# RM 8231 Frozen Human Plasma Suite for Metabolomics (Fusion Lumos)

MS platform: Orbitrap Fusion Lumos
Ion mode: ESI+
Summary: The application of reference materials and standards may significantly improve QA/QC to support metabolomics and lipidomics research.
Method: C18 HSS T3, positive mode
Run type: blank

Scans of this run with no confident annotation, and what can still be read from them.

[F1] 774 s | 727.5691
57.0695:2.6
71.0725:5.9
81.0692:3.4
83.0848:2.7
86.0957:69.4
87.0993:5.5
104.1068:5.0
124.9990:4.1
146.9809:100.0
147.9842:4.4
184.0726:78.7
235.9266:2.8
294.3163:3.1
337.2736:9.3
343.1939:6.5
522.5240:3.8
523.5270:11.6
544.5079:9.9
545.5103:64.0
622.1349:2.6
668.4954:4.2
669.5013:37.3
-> The ion is C39H81N2NaO6P+. Likely class: Sphingolipids. Estimated probability 0.98.
Fragment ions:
86.0957 C5H12N+
104.1068 C5H14NO+
146.9809 C2H5NaO4P+
668.4954 C36H72NNaO6P+ (loss of C3H9N)

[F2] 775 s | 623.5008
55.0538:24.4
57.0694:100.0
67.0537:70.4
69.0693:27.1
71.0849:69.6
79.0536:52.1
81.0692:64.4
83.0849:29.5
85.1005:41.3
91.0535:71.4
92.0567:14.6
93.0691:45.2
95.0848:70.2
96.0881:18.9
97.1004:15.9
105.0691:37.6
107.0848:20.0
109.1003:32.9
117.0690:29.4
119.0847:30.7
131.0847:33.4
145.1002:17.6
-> Tentative composition C41H67O4+.
Fragment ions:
55.0538 C4H7+
57.0694 C4H9+
67.0537 C5H7+
69.0693 C5H9+
71.0849 C5H11+
79.0536 C6H7+
81.0692 C6H9+
83.0849 C6H11+
85.1005 C6H13+
91.0535 C7H7+
93.0691 C7H9+
95.0848 C7H11+
97.1004 C7H13+
105.0691 C8H9+
107.0848 C8H11+
109.1003 C8H13+
117.0690 C9H9+
119.0847 C9H11+
131.0847 C10H11+
145.1002 C11H13+

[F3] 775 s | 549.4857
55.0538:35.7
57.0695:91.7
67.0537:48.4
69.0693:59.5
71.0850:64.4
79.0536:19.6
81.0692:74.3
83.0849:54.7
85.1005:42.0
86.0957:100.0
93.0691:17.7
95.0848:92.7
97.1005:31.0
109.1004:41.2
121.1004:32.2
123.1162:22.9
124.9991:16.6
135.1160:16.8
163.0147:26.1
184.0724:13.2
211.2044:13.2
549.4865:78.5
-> Low-mass fragments fit 135.1160 C10H15+, 123.1162 C9H15+, 121.1004 C9H13+, 109.1004 C8H13+, 97.1005 C7H13+, 95.0848 C7H11+, 93.0691 C7H9+, 86.0957 C5H12N+, 85.1005 C6H13+, 83.0849 C6H11+, 81.0692 C6H9+, 79.0536 C6H7+, 71.0850 C5H11+, 69.0693 C5H9+, 67.0537 C5H7+, 57.0695 C4H9+, 55.0538 C4H7+.

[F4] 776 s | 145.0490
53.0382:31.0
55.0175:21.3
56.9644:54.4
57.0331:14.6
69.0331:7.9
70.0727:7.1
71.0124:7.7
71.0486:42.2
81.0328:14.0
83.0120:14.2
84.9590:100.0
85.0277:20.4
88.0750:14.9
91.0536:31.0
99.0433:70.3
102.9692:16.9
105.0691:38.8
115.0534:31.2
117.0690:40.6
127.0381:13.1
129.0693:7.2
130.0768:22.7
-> The ion is C6H9O4+. Some main peaks are unassigned, so the spectrum may be mixed.

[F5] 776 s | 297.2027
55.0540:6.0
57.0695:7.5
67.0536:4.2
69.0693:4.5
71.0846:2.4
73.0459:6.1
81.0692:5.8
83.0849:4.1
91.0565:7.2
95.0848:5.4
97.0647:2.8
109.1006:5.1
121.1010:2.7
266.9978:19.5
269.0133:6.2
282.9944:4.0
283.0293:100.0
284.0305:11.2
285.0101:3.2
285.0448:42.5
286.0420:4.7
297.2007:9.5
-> Ion C15H30NaO4+, likely [M+Na]+ of C15H30O4; structure open. Some main peaks are unassigned, so the spectrum may be mixed.

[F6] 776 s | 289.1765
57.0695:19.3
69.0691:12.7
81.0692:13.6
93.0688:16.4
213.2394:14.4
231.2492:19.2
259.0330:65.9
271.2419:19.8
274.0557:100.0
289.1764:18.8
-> Low-mass fragments fit 93.0688 C7H9+, 81.0692 C6H9+, 69.0691 C5H9+, 57.0695 C4H9+.

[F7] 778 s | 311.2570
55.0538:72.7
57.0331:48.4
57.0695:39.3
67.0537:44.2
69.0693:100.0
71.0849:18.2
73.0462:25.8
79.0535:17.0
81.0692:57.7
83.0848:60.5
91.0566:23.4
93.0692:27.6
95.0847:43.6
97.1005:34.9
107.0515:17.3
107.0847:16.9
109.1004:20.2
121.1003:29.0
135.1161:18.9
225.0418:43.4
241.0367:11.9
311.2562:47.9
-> Ion C19H35O3+, likely [M+H-H2O]+ of C19H36O4; structure open. Estimated probability 0.87.
Fragment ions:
55.0538 C4H7+
57.0331 C3H5O+
57.0695 C4H9+
67.0537 C5H7+
69.0693 C5H9+
71.0849 C5H11+
79.0535 C6H7+
81.0692 C6H9+
83.0848 C6H11+
93.0692 C7H9+
95.0847 C7H11+
97.1005 C7H13+
107.0847 C8H11+
109.1004 C8H13+
121.1003 C9H13+ (loss of C10H22O3)
135.1161 C10H15+ (loss of C9H20O3)
311.2562 C19H35O3+ precursor

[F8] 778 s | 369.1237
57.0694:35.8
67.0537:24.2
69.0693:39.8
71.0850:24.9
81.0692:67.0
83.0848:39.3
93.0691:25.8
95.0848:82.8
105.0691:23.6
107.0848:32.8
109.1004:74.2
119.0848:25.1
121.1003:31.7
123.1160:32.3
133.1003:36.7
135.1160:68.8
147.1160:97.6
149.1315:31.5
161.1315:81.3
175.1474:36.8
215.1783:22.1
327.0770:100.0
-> Low-mass fragments fit 161.1315 C12H17+, 149.1315 C11H17+, 147.1160 C11H15+, 135.1160 C10H15+, 133.1003 C10H13+, 123.1160 C9H15+, 121.1003 C9H13+, 119.0848 C9H11+, 109.1004 C8H13+, 107.0848 C8H11+, 105.0691 C8H9+, 95.0848 C7H11+, 93.0691 C7H9+, 83.0848 C6H11+, 81.0692 C6H9+, 71.0850 C5H11+, 69.0693 C5H9+, 67.0537 C5H7+, 57.0694 C4H9+.

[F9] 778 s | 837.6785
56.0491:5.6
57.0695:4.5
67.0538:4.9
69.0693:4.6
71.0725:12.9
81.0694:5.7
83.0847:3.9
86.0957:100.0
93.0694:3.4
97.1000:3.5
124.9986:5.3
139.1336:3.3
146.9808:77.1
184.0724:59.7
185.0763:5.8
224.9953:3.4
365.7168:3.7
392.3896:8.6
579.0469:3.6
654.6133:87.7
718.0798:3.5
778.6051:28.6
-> Likely the lipid SM 42:1;O2 (C47H95N2O6P, [M+Na]+). Estimated probability 0.73.
Fragment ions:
56.0491 C3H6N+
57.0695 C4H9+
67.0538 C5H7+
69.0693 C5H9+
81.0694 C6H9+
86.0957 C5H12N+
146.9808 C2H5NaO4P+
778.6051 C44H86NNaO6P+ (loss of C3H9N)

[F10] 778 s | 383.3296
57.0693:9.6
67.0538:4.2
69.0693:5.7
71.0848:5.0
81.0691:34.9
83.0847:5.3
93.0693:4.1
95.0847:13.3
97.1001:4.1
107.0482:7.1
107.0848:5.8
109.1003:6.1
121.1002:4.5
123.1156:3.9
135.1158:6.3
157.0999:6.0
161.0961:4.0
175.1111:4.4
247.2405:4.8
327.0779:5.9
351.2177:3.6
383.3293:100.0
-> [M+H]+ of C27H42O; a weak lead is 3,5-cholestadien-7-one, CC(C)CCCC(C)C1CCC2C3C(=O)C=C4C=CCCC4(C)C3CCC12C or something close to it. Likely class: Steroids and steroid derivatives. Estimated probability 0.51.
Fragment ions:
57.0693 C4H9+
67.0538 C5H7+
69.0693 C5H9+
71.0848 C5H11+
81.0691 C6H9+
83.0847 C6H11+
93.0693 C7H9+
95.0847 C7H11+
97.1001 C7H13+
107.0482 C7H7O+
107.0848 C8H11+
109.1003 C8H13+
121.1002 C9H13+
123.1156 C9H15+
135.1158 C10H15+
157.0999 C12H13+
175.1111 C12H15O+
247.2405 C18H31+ (loss of C9H12O)
383.3293 C27H43O+ precursor
Possible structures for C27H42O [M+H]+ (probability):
41% 3,5-cholestadien-7-one, CC(C)CCCC(C)C1CCC2C3C(=O)C=C4C=CCCC4(C)C3CCC12C
20% CC(C)CCCC(C)C1CCC2C3=CC=C4CC(=O)CCC4(C)C3CCC21C
6% CC(C)CCCC(C)C1CCC2C3=CC(=O)C4CC=CCC4(C)C3CCC21C
33% none of these

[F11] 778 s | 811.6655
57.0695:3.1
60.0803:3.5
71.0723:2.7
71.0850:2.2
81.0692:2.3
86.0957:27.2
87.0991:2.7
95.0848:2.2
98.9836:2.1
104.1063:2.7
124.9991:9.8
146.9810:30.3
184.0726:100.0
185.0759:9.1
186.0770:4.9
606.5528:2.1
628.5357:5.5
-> Likely the lipid SM 42:3;O2 (C47H91N2O6P, [M+H]+). Estimated probability 0.90.
Fragment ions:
86.0957 C5H12N+
124.9991 C2H6O4P+
184.0726 C5H15NO4P+

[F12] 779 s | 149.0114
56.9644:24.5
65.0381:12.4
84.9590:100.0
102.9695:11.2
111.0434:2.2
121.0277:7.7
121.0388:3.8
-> Probably not a sample metabolite as such: calcium adduct ion, CaC3H9O4+. This scan alone may not settle the call. Estimated probability 0.94.

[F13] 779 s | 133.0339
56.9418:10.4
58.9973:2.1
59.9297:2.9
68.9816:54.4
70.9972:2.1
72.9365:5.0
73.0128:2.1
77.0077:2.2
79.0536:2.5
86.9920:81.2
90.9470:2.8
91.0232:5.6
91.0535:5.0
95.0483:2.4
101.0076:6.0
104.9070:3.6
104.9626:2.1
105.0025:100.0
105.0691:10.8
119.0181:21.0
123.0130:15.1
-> Probably not a sample metabolite as such: magnesium adduct ion, MgC3H9O4+. Estimated probability 0.97.

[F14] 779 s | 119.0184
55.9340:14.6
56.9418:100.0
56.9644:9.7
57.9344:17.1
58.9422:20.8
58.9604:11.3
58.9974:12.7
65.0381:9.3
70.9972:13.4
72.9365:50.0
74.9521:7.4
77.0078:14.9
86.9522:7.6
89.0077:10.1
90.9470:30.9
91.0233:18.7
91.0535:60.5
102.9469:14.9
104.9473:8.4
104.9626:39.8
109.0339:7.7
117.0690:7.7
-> Reads as inorganic or metal-containing ion. This scan alone may not settle the call. Estimated probability 0.78.

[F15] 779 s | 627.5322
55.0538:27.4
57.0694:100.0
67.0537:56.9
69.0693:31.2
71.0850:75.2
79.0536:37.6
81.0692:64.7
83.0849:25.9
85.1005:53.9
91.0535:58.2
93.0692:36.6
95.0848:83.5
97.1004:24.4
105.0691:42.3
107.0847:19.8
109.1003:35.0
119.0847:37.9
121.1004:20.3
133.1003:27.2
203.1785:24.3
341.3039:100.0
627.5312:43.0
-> Tentative composition C41H71O4+. Estimated probability 0.51.
Fragment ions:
55.0538 C4H7+
57.0694 C4H9+
67.0537 C5H7+
69.0693 C5H9+
71.0850 C5H11+
79.0536 C6H7+
81.0692 C6H9+
83.0849 C6H11+
85.1005 C6H13+
91.0535 C7H7+
93.0692 C7H9+
95.0848 C7H11+
97.1004 C7H13+
105.0691 C8H9+
107.0847 C8H11+
109.1003 C8H13+
119.0847 C9H11+
121.1004 C9H13+
133.1003 C10H13+
203.1785 C15H23+
627.5312 C41H71O4+ precursor

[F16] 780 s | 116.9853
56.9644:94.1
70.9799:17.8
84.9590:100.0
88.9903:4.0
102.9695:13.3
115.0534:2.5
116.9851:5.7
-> Reads as inorganic or metal-containing ion. Estimated probability 0.80.

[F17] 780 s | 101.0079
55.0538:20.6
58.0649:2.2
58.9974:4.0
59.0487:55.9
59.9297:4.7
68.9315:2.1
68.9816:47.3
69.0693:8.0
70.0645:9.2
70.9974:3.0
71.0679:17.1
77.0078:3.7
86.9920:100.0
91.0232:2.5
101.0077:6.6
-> Probably not a sample metabolite as such: magnesium adduct ion, MgC2H5O3+. Estimated probability 0.97.

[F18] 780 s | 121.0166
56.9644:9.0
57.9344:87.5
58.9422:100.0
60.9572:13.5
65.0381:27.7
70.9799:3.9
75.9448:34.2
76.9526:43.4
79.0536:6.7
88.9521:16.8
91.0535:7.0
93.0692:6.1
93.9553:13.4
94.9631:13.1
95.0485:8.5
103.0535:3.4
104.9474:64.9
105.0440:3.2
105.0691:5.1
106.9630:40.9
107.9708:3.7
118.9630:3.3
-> Reads as inorganic or metal-containing ion. Estimated probability 0.80.

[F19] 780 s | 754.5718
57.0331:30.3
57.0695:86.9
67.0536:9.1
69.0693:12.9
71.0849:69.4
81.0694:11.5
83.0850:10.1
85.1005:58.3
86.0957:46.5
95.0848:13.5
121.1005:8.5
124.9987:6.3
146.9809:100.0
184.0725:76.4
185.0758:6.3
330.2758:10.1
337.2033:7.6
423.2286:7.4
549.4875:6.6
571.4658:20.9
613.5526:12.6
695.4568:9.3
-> The ion is C43H81NO7P+. Likely class: Glycerophospholipids. This scan alone may not settle the call. Estimated probability 0.95.
Fragment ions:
57.0331 C3H5O+
57.0695 C4H9+
67.0536 C5H7+
69.0693 C5H9+
71.0849 C5H11+
81.0694 C6H9+
83.0850 C6H11+
85.1005 C6H13+
86.0957 C5H12N+
95.0848 C7H11+
121.1005 C9H13+
124.9987 C2H6O4P+
184.0725 C5H15NO4P+
330.2758 C22H36NO+
613.5526 C41H73O3+ (loss of C2H8NO4P)

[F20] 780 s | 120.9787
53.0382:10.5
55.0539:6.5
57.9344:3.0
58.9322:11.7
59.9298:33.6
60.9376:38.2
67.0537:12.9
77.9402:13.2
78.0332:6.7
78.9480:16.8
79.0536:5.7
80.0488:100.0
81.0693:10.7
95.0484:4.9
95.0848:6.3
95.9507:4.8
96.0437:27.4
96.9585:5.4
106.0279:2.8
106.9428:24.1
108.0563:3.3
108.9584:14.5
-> Reads as inorganic or metal-containing ion. This scan alone may not settle the call. Estimated probability 0.78.

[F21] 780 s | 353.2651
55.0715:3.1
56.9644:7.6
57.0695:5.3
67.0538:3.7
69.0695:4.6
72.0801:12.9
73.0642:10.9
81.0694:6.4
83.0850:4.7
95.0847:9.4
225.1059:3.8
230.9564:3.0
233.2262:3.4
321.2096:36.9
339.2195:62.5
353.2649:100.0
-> Low-mass fragments fit 95.0847 C7H11+, 83.0850 C6H11+, 81.0694 C6H9+, 73.0642 C4H9O+, 72.0801 C4H10N+, 69.0695 C5H9+, 67.0538 C5H7+, 57.0695 C4H9+.

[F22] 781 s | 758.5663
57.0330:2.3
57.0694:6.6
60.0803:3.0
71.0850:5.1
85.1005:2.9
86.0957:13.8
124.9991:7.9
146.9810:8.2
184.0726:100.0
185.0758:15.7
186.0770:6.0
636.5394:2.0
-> A weak lead: PC 34:2, C42H80NO8P, [M+H]+. Estimated probability 0.52.
Fragment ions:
57.0694 C4H9+
71.0850 C5H11+
86.0957 C5H12N+
124.9991 C2H6O4P+
184.0726 C5H15NO4P+
